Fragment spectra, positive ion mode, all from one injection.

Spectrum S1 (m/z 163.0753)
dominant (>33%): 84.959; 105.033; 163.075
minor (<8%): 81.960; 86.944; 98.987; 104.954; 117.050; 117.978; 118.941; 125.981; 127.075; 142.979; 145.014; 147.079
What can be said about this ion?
Likely formula C10H10O2 ([M+H]+, ion C10H11O2+). Much of the strong signal is not assigned to this ion. Eluted at 2.0 min.

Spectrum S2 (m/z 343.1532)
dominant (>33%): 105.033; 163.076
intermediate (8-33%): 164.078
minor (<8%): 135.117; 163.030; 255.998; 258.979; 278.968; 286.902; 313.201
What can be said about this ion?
Composition C20H23O5+; not identified further. A better scan would help confirm this. Eluted at 2.0 min.

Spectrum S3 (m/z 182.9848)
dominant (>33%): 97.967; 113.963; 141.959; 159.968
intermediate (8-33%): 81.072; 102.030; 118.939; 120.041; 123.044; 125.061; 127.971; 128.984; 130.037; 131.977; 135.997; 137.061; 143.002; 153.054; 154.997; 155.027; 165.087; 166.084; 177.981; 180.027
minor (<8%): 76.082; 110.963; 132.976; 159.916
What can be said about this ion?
Likely inorganic or metal-containing ion. A better scan would help confirm this. Eluted at 2.0 min.

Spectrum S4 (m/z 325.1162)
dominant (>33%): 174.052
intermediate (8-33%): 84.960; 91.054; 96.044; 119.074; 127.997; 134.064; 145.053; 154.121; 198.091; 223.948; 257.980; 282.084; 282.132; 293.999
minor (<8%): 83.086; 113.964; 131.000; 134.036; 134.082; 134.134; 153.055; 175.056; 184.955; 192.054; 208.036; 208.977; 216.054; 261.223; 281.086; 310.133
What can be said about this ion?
Low-mass fragments fit 153.055 C8H9O3+, 96.044 C5H6NO+, 91.054 C7H7+. Eluted at 2.0 min.

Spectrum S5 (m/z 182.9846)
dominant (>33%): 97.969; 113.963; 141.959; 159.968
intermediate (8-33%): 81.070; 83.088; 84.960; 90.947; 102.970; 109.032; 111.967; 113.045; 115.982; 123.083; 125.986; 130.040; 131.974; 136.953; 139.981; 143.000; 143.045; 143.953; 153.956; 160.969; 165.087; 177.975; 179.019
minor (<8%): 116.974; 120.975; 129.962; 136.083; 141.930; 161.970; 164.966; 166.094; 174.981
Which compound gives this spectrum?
Likely inorganic or metal-containing ion. Eluted at 2.1 min.

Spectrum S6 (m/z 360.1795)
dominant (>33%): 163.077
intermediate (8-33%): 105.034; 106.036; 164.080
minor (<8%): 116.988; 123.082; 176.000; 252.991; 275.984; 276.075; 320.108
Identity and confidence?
Composition C20H26NO5+; not identified further. A better scan would help confirm this. Much of the strong signal is not assigned to this ion. Eluted at 2.1 min.

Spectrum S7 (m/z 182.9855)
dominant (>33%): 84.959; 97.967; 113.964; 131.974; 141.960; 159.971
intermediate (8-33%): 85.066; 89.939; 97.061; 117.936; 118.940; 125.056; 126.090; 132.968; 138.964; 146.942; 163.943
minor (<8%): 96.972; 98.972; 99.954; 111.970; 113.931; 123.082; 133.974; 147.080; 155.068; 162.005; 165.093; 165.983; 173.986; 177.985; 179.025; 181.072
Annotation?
Likely inorganic or metal-containing ion. Eluted at 2.1 min.

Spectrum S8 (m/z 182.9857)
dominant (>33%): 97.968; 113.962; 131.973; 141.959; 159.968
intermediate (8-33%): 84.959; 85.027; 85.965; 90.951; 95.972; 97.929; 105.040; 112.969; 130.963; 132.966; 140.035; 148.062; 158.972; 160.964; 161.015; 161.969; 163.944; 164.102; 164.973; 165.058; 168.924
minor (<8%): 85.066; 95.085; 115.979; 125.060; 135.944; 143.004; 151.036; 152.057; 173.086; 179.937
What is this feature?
Likely inorganic or metal-containing ion. Eluted at 2.1 min.

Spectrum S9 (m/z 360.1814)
dominant (>33%): 105.033 [C7H5O+]; 163.076 [C10H11O2+ (loss of C10H15NO3)]
intermediate (8-33%): 77.038 [C6H5+]; 134.058
minor (<8%): 112.988; 124.002; 152.071; 183.119; 197.011; 205.036; 218.010; 219.100 [C13H15O3+ (loss of C7H11NO2)]; 261.978; 279.150; 323.159
Best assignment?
Composition C20H26NO5+; not identified further. A better scan would help confirm this. Eluted at 2.1 min.

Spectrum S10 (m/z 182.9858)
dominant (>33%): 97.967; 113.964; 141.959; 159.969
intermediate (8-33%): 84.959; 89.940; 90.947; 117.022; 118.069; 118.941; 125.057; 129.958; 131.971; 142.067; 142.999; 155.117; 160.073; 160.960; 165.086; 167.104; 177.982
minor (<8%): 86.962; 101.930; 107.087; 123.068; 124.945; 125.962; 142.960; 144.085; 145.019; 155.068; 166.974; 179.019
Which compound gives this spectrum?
Likely inorganic or metal-containing ion. Eluted at 2.1 min.

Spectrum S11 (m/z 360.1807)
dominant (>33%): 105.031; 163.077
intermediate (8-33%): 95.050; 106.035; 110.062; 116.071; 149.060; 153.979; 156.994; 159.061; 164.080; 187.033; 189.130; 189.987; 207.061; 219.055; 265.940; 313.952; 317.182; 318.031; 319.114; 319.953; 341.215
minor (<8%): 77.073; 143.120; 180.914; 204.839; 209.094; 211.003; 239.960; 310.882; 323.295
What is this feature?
Composition C20H26NO5+; not identified further. Much of the strong signal is not assigned to this ion. Eluted at 2.1 min.

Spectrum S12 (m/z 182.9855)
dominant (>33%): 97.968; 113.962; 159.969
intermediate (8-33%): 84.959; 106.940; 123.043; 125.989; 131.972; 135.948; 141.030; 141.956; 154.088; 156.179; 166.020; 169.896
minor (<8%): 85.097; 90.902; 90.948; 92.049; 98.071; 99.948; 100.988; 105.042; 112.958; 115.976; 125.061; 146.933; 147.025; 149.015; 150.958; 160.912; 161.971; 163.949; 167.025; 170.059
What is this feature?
Likely inorganic or metal-containing ion. Eluted at 2.1 min.

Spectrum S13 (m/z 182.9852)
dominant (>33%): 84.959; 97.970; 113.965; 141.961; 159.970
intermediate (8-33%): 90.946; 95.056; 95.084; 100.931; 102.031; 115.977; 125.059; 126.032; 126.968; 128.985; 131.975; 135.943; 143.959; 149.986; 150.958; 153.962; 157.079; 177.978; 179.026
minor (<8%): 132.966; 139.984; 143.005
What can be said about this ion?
Likely inorganic or metal-containing ion. Eluted at 2.1 min.

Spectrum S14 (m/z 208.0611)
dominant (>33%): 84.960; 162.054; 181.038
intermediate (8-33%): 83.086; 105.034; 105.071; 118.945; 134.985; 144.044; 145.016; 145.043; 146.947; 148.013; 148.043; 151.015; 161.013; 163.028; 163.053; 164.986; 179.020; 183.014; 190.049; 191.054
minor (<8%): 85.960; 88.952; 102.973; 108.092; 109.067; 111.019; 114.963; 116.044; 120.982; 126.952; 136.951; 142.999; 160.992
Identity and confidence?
Composition C10H10NO4+; not identified further. A better scan would help confirm this. Eluted at 2.1 min.

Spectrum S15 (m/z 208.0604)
dominant (>33%): 162.054 [C9H8NO2+ (loss of CH2O2)]
intermediate (8-33%): 84.959; 105.032; 144.046; 148.042; 163.028; 163.060; 190.054; 208.060 [C10H10NO4+ (precursor)]
minor (<8%): 95.060; 102.967; 117.068; 118.943; 132.975; 134.060 [C8H8NO+ (loss of C2H2O3)]; 136.953; 143.003; 147.980; 164.924; 167.980; 171.118; 179.002; 181.976; 188.926; 197.012
Best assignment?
Likely formula C10H9NO4 ([M+H]+, ion C10H10NO4+). Eluted at 2.2 min.

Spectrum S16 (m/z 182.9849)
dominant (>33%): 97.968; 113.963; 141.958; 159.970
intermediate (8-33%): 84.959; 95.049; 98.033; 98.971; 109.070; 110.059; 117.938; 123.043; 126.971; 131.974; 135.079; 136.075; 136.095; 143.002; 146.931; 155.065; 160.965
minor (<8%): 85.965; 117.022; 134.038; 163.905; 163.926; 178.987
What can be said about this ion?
Likely inorganic or metal-containing ion. Eluted at 2.2 min.

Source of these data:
Organism: Homo sapiens
Mass spectrometer: maXis
Sample metadata: recent antibiotic use: <1 week; material: stool; extract: ethanol extraction
Data set: CMI - UVA Fecal Metabolomics 10.11.2018
